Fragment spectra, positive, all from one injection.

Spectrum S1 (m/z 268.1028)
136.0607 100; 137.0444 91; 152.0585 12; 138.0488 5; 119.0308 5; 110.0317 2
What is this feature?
Tentatively Adenosine, Nc1ncnc2c1ncn2C1OC(CO)C(O)C1O (C10H13N5O4, [M+H]+). Likely class: Purine nucleosides. Estimated probability 0.65. RT = 0.4 min.
Peak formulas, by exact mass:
  137.0444 C5H5N4O+
Chance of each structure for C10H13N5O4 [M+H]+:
  Adenosine, Nc1ncnc2c1ncn2C1OC(CO)C(O)C1O: 0.65
  2'-Deoxyguanosine, N=c1nc(O)c2ncn(C3CC(O)C(CO)O3)c2[nH]1: 0.03
  none of these: 0.32

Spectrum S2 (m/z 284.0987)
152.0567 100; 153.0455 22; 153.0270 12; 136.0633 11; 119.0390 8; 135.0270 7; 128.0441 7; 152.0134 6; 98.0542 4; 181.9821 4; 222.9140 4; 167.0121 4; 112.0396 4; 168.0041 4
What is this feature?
Tentatively Guanosine, Nc1nc2c(ncn2C2OC(CO)C(O)C2O)c(=O)[nH]1 or a related isomer (C10H13N5O5, [M+H]+). Estimated probability 0.54. RT = 0.3 min.
Peak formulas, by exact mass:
  112.0396 C5H6NO2+
  128.0441 C4H6N3O2+
  152.0567 C5H6N5O+
Chance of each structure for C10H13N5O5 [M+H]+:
  Guanosine, Nc1nc2c(ncn2C2OC(CO)C(O)C2O)c(=O)[nH]1: 0.17
  none of these: 0.83

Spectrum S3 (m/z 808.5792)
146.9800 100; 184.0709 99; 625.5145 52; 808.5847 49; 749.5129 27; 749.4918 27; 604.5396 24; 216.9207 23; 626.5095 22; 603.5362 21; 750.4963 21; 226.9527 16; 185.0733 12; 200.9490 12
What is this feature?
Best ion formula, uncertain: C46H83NO8P+. RT = 9.1 min

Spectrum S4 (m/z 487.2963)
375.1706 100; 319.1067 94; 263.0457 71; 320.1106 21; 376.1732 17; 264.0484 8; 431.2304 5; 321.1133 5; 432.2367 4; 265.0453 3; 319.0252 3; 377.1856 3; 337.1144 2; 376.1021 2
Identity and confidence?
Tentatively CC(C)(C)c1cc2c(c(C(C)(C)C)c1)OP(=O)(O)Oc1c(cc(C(C)(C)C)cc1C(C)(C)C)C2 (C29H43O4P, [M+H]+). Estimated probability 0.57. RT = 7.1 min.
Peak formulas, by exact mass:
  263.0457 C13H12O4P+
  319.1067 C17H20O4P+
  375.1706 C21H28O4P+
  431.2304 C25H36O4P+
Chance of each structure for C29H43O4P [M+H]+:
  CC(C)(C)c1cc2c(c(C(C)(C)C)c1)OP(=O)(O)Oc1c(cc(C(C)(C)C)cc1C(C)(C)C)C2: 0.57
  none of these: 0.43

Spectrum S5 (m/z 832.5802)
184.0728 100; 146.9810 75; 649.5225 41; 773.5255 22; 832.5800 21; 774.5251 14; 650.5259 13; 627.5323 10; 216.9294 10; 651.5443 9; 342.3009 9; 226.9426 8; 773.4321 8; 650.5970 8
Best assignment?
Best ion formula, uncertain: C48H83NO8P+. Estimated probability 0.68. RT = 8.4 min.
Peak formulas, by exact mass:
  184.0728 C5H15NO4P+
  342.3009 C20H40NO3+
  627.5323 C41H71O4+
  649.5225 C43H69O4+
  832.5800 C48H83NO8P+ (precursor)

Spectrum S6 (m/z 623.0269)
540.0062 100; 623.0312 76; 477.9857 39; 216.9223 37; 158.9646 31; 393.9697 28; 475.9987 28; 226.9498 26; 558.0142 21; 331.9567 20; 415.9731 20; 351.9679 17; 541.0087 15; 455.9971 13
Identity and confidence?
Reads as inorganic or metal-containing ion. A better scan would help confirm this. Estimated probability 0.78. RT = 9.1 min

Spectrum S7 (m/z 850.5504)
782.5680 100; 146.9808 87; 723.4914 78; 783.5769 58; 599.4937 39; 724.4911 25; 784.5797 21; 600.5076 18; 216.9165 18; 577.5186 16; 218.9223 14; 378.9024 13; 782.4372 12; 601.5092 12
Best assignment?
Best ion formula, uncertain: C45H82NNaO10P+. This ion alone may not settle the call. Estimated probability 0.64. RT = 8.8 min.
Peak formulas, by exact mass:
  146.9808 C2H5NaO4P+

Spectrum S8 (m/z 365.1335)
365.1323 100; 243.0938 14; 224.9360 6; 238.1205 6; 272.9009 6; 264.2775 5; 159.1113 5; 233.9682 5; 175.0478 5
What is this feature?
Best ion formula, uncertain: C20H22NaO5+. A better scan would help confirm this. RT = 6.2 min

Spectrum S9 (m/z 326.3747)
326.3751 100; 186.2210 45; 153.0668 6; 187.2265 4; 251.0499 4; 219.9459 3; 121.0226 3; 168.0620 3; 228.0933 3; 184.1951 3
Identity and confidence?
Tentatively Didecyl-dimethylammonium, CCCCCCCCCC[N+](C)(C)CCCCCCCCCC or a related isomer (C22H48N, [M]+). Estimated probability 0.55. RT = 6.6 min.
Peak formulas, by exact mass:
  186.2210 C12H28N+
  326.3751 C22H48N+ (precursor)
Chance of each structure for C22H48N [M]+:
  Didecyl-dimethylammonium, CCCCCCCCCC[N+](C)(C)CCCCCCCCCC: 0.55
  none of these: 0.45

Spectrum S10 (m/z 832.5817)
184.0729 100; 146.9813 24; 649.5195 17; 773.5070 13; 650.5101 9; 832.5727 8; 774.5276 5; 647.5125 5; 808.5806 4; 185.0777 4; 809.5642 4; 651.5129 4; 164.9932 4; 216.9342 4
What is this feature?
Best ion formula, uncertain: C46H84NNaO8P+. Likely class: Glycerophospholipids. Estimated probability 0.61. RT = 8.0 min.
Peak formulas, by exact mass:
  146.9813 C2H5NaO4P+
  773.5070 C43H75NaO8P+
  832.5727 C46H84NNaO8P+ (precursor)

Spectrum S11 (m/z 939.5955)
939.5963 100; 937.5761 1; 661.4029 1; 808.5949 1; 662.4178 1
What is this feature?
Best ion formula, uncertain: C56H84NaO10+. Estimated probability 0.53. RT = 8.7 min

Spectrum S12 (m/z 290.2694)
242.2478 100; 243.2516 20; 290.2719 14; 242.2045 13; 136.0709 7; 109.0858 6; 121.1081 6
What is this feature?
Best ion formula, uncertain: C16H36NO3+. A better scan would help confirm this. Estimated probability 0.78. RT = 4.9 min.
Peak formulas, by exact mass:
  242.2478 C15H32NO+
  290.2719 C16H36NO3+ (precursor)

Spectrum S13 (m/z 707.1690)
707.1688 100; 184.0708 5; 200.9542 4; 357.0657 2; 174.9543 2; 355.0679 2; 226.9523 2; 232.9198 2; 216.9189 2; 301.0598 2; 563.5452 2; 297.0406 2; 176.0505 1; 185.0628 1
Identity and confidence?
Reads as siloxane background ion. A better scan would help confirm this. Estimated probability 0.93. RT = 8.6 min

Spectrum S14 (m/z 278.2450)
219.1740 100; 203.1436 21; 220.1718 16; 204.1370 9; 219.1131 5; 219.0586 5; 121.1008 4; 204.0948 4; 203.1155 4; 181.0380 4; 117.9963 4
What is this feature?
Best ion formula, uncertain: C18H32NO+. Likely class: Benzene and substituted derivatives. Estimated probability 0.86. RT = 4.4 min.
Peak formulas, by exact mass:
  121.1008 C9H13+
  219.1740 C15H23O+

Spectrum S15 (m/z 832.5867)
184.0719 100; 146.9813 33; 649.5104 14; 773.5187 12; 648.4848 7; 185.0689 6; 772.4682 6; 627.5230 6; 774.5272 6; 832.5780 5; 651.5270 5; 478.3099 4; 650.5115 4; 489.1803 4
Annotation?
Likely formula C48H82NO8P ([M+H]+, ion C48H83NO8P+). Likely class: Glycerophospholipids. Estimated probability 0.71. RT = 7.5 min.
Peak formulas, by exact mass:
  184.0719 C5H15NO4P+
  478.3099 C27H45NO4P+
  832.5780 C48H83NO8P+ (precursor)

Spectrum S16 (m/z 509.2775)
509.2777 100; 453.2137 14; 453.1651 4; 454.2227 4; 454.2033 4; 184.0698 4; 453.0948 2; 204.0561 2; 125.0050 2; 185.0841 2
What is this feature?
Tentatively CC(C)(C)c1cc2c(c(C(C)(C)C)c1)OP(=O)(O)Oc1c(cc(C(C)(C)C)cc1C(C)(C)C)C2 (C29H43O4P, [M+Na]+). This ion alone may not settle the call. Estimated probability 0.53. RT = 7.1 min.
Peak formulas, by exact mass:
  453.2137 C25H35NaO4P+
  509.2777 C29H43NaO4P+ (precursor)

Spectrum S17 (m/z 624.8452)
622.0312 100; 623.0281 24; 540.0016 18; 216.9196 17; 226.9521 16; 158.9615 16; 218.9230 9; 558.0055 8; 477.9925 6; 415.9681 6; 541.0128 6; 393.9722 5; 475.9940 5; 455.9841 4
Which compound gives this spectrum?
Reads as inorganic or metal-containing ion. A better scan would help confirm this. Estimated probability 0.78. RT = 9.3 min

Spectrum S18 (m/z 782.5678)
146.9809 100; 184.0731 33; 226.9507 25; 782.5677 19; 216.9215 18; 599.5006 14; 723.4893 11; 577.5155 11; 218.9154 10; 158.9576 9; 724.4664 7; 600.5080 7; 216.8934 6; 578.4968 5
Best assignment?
Best ion formula, uncertain: C44H81NO8P+. RT = 9.7 min

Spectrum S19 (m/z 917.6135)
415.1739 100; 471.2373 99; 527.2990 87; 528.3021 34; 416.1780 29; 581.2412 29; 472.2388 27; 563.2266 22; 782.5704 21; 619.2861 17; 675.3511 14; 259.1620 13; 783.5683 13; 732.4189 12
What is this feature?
Tentatively CC(C)(C)c1cc(CCC(=O)OCC(CO)(COC(=O)CCc2cc(C(C)(C)C)c(O)c(C(C)(C)C)c2)COC(=O)CCc2cc(C(C)(C)C)c(O)c(C(C)(C)C)c2)cc(C(C)(C)C)c1O (C56H84O10, [M+H]+). A better scan would help confirm this. Estimated probability 0.68. RT = 8.7 min.
Peak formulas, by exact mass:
  415.1739 C23H27O7+
  471.2373 C27H35O7+
  527.2990 C31H43O7+
  563.2266 C32H35O9+
  581.2412 C32H37O10+
  619.2861 C36H43O9+
  675.3511 C40H51O9+
Chance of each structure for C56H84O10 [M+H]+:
  CC(C)(C)c1cc(CCC(=O)OCC(CO)(COC(=O)CCc2cc(C(C)(C)C)c(O)c(C(C)(C)C)c2)COC(=O)CCc2cc(C(C)(C)C)c(O)c(C(C)(C)C)c2)cc(C(C)(C)C)c1O: 0.68
  none of these: 0.32

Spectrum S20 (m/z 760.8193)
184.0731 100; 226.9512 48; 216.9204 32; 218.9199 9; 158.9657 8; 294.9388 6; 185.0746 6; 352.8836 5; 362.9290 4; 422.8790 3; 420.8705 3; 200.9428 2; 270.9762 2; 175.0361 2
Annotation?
Reads as salt cluster ion (C10H10O20ClNa12+). A better scan would help confirm this. Estimated probability 0.73. RT = 9.7 min

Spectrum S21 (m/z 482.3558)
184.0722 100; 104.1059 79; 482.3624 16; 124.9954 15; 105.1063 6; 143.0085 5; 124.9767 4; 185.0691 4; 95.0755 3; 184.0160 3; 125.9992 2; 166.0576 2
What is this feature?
Probably LPC O-16:0, C24H52NO6P, as [M+H]+. Estimated probability 0.88. RT = 6.1 min.
Peak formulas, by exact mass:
  104.1059 C5H14NO+
  184.0722 C5H15NO4P+
  482.3624 C24H53NO6P+ (precursor)

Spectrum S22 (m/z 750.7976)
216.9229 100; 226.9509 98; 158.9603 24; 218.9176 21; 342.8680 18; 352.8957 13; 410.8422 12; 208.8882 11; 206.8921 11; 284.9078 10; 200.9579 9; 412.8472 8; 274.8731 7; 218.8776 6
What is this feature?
Reads as salt cluster ion (C9H9O18Cl2Na12+). Estimated probability 0.58. RT = 9.7 min

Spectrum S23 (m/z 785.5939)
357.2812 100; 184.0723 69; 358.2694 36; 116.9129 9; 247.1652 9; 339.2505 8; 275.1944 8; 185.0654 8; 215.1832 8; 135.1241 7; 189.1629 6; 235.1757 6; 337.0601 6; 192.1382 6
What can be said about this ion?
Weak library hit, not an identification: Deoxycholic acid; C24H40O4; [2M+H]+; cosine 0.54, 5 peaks. RT = 5.6 min

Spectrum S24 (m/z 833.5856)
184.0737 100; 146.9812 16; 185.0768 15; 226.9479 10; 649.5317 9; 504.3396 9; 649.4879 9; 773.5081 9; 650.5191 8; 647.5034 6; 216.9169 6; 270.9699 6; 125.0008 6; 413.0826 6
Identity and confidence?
Probably PC 40:7, C48H82NO8P, as [M+H]+. The selected precursor is its M+1 isotope peak. Estimated probability 0.75. RT = 7.0 min

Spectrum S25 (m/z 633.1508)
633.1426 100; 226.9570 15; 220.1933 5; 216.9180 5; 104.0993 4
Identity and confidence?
Reads as siloxane background ion. A better scan would help confirm this. Estimated probability 0.93. RT = 8.2 min

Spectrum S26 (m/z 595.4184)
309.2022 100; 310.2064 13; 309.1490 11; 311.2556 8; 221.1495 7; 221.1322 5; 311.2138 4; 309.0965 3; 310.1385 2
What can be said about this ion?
Best ion formula, uncertain: C32H60NaO8+. Estimated probability 0.79. RT = 6.8 min.
Peak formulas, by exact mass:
  221.1322 C17H17+
  221.1495 C12H22NaO2+
  309.2022 C16H30NaO4+

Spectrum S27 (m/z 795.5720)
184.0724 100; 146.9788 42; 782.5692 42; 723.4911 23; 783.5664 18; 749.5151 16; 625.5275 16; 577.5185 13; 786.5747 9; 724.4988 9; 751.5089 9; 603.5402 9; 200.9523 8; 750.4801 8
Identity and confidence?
Best ion formula, uncertain: C45H81NO8P+. RT = 8.3 min

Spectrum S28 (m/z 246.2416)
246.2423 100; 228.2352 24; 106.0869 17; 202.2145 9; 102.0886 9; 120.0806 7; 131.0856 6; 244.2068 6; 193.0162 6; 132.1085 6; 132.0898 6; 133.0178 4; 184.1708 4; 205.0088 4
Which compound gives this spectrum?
Best ion formula, uncertain: C14H32NO2+. RT = 4.2 min

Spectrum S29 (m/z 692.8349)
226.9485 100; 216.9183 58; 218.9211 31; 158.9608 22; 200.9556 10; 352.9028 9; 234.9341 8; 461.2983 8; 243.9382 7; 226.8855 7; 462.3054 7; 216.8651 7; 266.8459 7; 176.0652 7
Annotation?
Reads as inorganic or metal-containing ion. Estimated probability 0.80. RT = 9.3 min

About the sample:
Source given for the study: animalia
Instrument: maXis
Preparation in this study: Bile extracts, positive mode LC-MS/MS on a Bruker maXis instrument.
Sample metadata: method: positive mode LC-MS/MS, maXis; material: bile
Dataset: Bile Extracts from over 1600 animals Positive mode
Tags: Bile Acids, Animals, Bile Salts
MassIVE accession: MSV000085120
